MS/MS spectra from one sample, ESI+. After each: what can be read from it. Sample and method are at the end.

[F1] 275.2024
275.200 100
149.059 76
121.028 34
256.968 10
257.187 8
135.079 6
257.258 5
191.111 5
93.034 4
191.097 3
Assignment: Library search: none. Tentative formulas, best first: C18H27O2+ (score 0.30, explains 42%); C15H31O2S+ (score 0.08, explains 43%). RT = 110 s

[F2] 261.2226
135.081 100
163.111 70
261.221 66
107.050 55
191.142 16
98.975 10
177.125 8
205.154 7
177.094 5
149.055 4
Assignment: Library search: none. Tentative formulas, best first: C18H29O+ (score 0.64, explains 50%). If C18H29O+: assigned ions: 191.142 C13H19O+, 163.111 C11H15O+, 135.081 C9H11O+, 107.050 C7H7O+. RT = 110 s

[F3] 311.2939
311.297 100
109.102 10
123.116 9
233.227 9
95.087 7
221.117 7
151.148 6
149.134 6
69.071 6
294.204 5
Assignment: Ion formula C20H39O2+; adduct and structure open. RT = 105 s

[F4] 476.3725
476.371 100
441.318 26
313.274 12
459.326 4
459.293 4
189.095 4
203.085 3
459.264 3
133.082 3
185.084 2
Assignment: Ion formula probably C29H50NO4+. The call may need more than this one scan. RT = 111 s

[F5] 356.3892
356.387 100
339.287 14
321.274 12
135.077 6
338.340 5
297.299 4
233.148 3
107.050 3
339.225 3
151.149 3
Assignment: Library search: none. Formula: undetermined. Fragments with one fitting formula: 151.149 C11H19+. RT = 110 s

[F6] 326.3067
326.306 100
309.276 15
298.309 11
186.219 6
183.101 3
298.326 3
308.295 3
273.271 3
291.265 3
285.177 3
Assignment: Ion formula C20H40NO2+; adduct and structure open. RT = 105 s

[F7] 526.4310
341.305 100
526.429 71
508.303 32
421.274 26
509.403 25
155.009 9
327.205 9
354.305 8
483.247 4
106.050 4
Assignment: Ion formula probably C27H60NO8+. RT = 106 s

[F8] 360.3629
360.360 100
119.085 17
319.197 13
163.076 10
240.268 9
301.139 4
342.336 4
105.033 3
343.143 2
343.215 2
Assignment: Tentatively (4-ethylphenyl)methyl-dimethyl-tetradecylazanium, CCCCCCCCCCCCCC[N+](C)(C)Cc1ccc(CC)cc1 or a related isomer (C25H46N, [M]+). RT = 110 s

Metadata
Organism or sample type: Mus musculus
Material: dorsal root ganglia
Time: 24 weeks of age
Treatment: control diet
Strain: C57BL/6
Study: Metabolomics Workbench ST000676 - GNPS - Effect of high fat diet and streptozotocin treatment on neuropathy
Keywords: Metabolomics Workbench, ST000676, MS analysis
